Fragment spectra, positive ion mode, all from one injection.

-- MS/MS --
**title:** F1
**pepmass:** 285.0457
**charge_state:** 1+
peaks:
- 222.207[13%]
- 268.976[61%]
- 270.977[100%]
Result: Likely inorganic or metal-containing ion. This scan alone may not settle the call. (p = 0.78). Observed at 15.7 min.

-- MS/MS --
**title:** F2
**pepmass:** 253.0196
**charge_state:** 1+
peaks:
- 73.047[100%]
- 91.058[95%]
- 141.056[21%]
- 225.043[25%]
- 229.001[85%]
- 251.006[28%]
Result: Probably not a sample metabolite as such: iron adduct ion, FeC7H17O4S+. (p = 0.92). Observed at 15.7 min.

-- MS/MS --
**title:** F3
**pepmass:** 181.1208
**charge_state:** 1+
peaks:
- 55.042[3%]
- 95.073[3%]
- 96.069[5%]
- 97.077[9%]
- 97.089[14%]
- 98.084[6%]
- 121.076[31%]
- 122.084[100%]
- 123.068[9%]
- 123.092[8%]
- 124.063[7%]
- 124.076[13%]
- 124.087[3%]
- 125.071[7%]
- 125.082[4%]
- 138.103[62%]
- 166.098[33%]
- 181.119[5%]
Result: Low-mass fragments fit 166.098 C8H12N3O+, 138.103 C7H12N3+, 125.071 C6H9N2O+, 124.076 C7H10NO+, 123.092 C7H11N2+, 121.076 C7H9N2+. Observed at 15.6 min.

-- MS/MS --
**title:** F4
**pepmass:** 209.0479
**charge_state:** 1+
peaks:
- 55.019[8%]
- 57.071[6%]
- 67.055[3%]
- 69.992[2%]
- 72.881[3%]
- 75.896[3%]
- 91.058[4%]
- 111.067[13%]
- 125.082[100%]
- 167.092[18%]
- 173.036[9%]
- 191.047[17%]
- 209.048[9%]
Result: Low-mass fragments fit 111.067 C4H7N4+. Observed at 15.7 min.

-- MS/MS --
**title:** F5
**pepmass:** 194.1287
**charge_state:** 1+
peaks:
- 55.019[6%] C3H3O+
- 55.055[4%] C4H7+
- 71.050[13%] C4H7O+
- 76.948[5%]
- 82.066[10%] C5H8N+
- 84.081[17%] C5H10N+
- 112.075[19%] C6H10NO+
- 124.087[5%] C6H10N3+
- 149.060[9%]
- 152.930[6%]
- 153.103[5%] C8H13N2O+
- 176.019[25%]
- 194.129[100%] C10H16N3O+ (precursor)
Result: Composition C10H16N3O+; not identified further. This scan alone may not settle the call. (p = 0.97). Observed at 15.6 min.

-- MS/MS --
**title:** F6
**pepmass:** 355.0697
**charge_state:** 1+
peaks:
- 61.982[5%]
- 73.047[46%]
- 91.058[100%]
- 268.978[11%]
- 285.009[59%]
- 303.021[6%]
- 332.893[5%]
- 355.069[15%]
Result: Likely siloxane background ion. (p = 0.95). Observed at 15.7 min.

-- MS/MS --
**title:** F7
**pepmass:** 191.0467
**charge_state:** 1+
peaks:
- 55.019[74%] C3H3O+
- 71.050[4%] C4H7O+
- 97.005[3%] CH6O3P+
- 107.026[2%]
- 119.026[4%]
- 121.005[3%]
- 135.020[5%] C4H8O3P+
- 145.041[6%]
- 149.036[2%]
- 167.056[4%]
- 169.035[2%]
- 173.036[63%] C7H10O3P+
- 176.118[2%]
- 191.047[100%] C7H12O4P+ (precursor)
Result: Ion formula probably C7H12O4P+. (p = 0.61). Observed at 15.7 min.

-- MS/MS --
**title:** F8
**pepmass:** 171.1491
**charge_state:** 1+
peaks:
- 55.055[11%] C4H7+
- 69.070[2%]
- 72.045[90%] C3H6NO+
- 73.047[8%]
- 83.086[29%] C6H11+
- 89.071[100%] C3H9N2O+
- 91.058[10%]
- 114.073[2%]
- 130.069[15%]
- 139.036[2%]
- 171.149[79%] C9H19N2O+ (precursor)
Result: Likely formula C9H18N2O ([M+H]+, ion C9H19N2O+). (p = 0.89). Observed at 15.5 min.
Structure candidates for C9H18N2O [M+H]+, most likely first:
- 3-Cyclohexyl-1,1-dimethylurea, CN(C)C(=O)NC1CCCCC1, p=0.14
- something else, p=0.86

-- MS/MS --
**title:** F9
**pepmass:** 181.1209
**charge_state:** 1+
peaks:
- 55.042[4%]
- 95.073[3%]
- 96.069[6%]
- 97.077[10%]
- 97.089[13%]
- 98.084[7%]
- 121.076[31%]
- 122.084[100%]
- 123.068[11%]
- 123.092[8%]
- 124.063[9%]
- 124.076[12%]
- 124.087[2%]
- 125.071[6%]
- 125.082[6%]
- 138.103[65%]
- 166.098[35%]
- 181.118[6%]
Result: Low-mass fragments fit 166.098 C8H12N3O+, 138.103 C7H12N3+, 125.082 C5H9N4+, 125.071 C6H9N2O+, 124.076 C7H10NO+, 123.092 C7H11N2+, 121.076 C7H9N2+. Observed at 15.6 min.

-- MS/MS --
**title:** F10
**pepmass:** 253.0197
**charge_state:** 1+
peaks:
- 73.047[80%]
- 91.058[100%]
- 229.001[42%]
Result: Probably not a sample metabolite as such: iron adduct ion, FeC7H17O4S+. This scan alone may not settle the call. (p = 0.90). Observed at 15.5 min.

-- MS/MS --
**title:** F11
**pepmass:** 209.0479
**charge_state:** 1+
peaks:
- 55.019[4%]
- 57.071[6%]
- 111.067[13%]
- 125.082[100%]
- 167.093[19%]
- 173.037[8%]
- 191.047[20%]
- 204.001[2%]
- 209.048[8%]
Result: Low-mass fragments fit 111.067 C4H7N4+. Observed at 15.5 min.

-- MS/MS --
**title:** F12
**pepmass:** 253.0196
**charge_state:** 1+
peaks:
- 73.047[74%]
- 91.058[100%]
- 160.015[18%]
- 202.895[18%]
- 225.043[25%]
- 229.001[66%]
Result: Probably not a sample metabolite as such: iron adduct ion, FeC7H17O4S+. (p = 0.92). Observed at 15.6 min.

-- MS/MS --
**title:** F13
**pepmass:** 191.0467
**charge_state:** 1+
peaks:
- 55.019[73%] C3H3O+
- 71.050[5%] C4H7O+
- 97.005[3%]
- 119.026[3%]
- 121.005[2%]
- 135.020[5%] C4H8O3P+
- 145.041[5%]
- 149.035[2%]
- 167.055[6%]
- 169.035[2%]
- 173.001[2%]
- 173.036[63%] C7H10O3P+
- 176.118[2%]
- 191.047[100%] C7H12O4P+ (precursor)
Result: Ion formula probably C7H12O4P+. (p = 0.61). Observed at 15.4 min.

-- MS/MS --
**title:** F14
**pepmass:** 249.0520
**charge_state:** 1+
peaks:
- 55.019[49%] C3H3O+
- 64.979[3%]
- 67.055[2%]
- 102.995[21%]
- 115.031[3%]
- 121.005[2%] C3H6O3P+
- 131.026[22%]
- 159.021[42%] C6H8O3P+
- 175.016[4%] C6H8O4P+
- 177.031[22%] C6H10O4P+
- 185.036[2%]
- 213.007[2%]
- 213.031[47%] C9H10O4P+
- 221.021[2%]
- 221.046[2%]
- 226.043[6%]
- 231.042[32%] C9H12O5P+
- 249.052[100%] C9H14O6P+ (precursor)
Result: Ion formula probably C9H14O6P+. (p = 0.79). Observed at 15.5 min.
Structure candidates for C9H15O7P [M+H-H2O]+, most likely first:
- 3-[bis(2-carboxyethyl)phosphoryl]propanoic acid, O=C(O)CCP(=O)(CCC(=O)O)CCC(=O)O, p=0.30
- something else, p=0.70

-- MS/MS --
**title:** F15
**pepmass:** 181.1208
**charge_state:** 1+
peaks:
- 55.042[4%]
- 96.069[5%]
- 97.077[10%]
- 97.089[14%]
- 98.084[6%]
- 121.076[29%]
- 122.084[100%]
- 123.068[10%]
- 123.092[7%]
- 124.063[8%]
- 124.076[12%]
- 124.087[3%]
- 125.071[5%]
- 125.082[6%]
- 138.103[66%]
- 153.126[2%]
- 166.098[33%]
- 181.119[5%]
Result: Low-mass fragments fit 166.098 C8H12N3O+, 138.103 C7H12N3+, 125.082 C5H9N4+, 125.071 C6H9N2O+, 124.076 C7H10NO+, 123.092 C7H11N2+, 121.076 C7H9N2+. Observed at 15.5 min.

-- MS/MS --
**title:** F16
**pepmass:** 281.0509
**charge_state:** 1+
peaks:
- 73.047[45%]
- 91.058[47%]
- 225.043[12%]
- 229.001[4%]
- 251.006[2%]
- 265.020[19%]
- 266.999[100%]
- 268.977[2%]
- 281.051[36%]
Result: Likely siloxane background ion. (p = 0.95). Observed at 15.4 min.

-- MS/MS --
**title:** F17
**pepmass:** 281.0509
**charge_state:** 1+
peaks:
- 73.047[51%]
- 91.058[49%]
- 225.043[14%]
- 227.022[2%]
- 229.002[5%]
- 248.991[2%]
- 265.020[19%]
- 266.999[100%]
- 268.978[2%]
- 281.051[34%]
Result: Likely siloxane background ion. (p = 0.95). Observed at 15.6 min.

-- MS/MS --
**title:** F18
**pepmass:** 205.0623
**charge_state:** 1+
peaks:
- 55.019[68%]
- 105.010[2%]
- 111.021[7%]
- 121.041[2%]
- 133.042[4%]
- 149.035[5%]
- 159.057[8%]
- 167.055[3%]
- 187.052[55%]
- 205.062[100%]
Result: Precursor loses H2O to 187.052, CH2O2 to 159.057. Observed at 15.6 min.

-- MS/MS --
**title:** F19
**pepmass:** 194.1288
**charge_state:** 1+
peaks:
- 56.022[11%]
- 71.050[15%] C4H7O+
- 82.065[11%] C5H8N+
- 84.081[17%] C5H10N+
- 91.019[5%]
- 112.076[22%] C6H10NO+
- 152.929[8%]
- 176.019[22%]
- 194.129[100%] C10H16N3O+ (precursor)
Result: Ion formula probably C10H16N3O+. This spectrum alone may not be enough to confirm it. (p = 0.83). Observed at 15.5 min.
Structure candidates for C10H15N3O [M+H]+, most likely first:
- Sabcomeline, CON=C(C#N)C1CN2CCC1CC2, p=0.13
- 3-[2-cyanoethyl(4-oxobutyl)amino]propanenitrile, N#CCCN(CCC#N)CCCC=O, p=0.03
- something else, p=0.84

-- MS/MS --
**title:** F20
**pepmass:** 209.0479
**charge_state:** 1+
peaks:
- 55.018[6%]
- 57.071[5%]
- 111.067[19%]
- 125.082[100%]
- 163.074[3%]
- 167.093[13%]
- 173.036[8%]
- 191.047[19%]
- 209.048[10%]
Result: Low-mass fragments fit 111.067 C4H7N4+. Observed at 15.6 min.

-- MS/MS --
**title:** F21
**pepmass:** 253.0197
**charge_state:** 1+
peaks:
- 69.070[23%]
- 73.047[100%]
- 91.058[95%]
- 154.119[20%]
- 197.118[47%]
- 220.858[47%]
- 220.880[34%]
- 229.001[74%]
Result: Probably not a sample metabolite as such: iron adduct ion, FeC7H17O4S+. This scan alone may not settle the call. (p = 0.90). Observed at 15.4 min.

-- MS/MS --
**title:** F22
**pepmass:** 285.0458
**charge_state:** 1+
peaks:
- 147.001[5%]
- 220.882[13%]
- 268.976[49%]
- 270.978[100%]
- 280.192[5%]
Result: Likely inorganic or metal-containing ion. (p = 0.80). Observed at 15.5 min.

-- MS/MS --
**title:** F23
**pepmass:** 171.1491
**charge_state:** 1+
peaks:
- 55.055[12%] C4H7+
- 72.045[95%] C3H6NO+
- 73.047[8%]
- 83.086[25%] C6H11+
- 89.071[100%] C3H9N2O+
- 91.058[13%]
- 114.074[4%]
- 130.068[19%]
- 171.149[84%] C9H19N2O+ (precursor)
Result: Likely formula C9H18N2O ([M+H]+, ion C9H19N2O+). (p = 0.89). Observed at 15.6 min.
Structure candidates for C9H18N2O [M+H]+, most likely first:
- 3-Cyclohexyl-1,1-dimethylurea, CN(C)C(=O)NC1CCCCC1, p=0.14
- something else, p=0.86

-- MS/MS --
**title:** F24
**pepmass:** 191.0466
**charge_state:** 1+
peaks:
- 55.019[71%] C3H3O+
- 71.050[5%] C4H7O+
- 97.005[4%] CH6O3P+
- 107.026[2%]
- 119.026[3%]
- 121.005[3%] C3H6O3P+
- 135.021[4%] C4H8O3P+
- 145.041[5%]
- 149.036[2%]
- 167.055[3%]
- 169.035[2%]
- 173.036[67%] C7H10O3P+
- 176.118[2%]
- 191.047[100%] C7H12O4P+ (precursor)
Result: Ion formula probably C7H12O4P+. (p = 0.61). Observed at 15.6 min.

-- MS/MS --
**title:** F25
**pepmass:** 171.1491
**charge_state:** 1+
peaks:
- 55.055[13%] C4H7+
- 72.045[99%] C3H6NO+
- 73.047[7%]
- 83.086[28%] C6H11+
- 89.071[100%] C3H9N2O+
- 91.058[10%]
- 114.074[4%]
- 130.068[14%]
- 171.149[75%] C9H19N2O+ (precursor)
Result: Likely formula C9H18N2O ([M+H]+, ion C9H19N2O+). (p = 0.89). Observed at 15.6 min.
Structure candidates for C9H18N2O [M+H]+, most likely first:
- 3-Cyclohexyl-1,1-dimethylurea, CN(C)C(=O)NC1CCCCC1, p=0.14
- something else, p=0.86

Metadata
Source given for the study: environmental samples
Instrument: Q Exactive HF
Preparation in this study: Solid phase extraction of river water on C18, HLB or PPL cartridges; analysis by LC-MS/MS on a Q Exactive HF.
Extract: HLB solid phase extraction
Material: river water dissolved organic matter
Project: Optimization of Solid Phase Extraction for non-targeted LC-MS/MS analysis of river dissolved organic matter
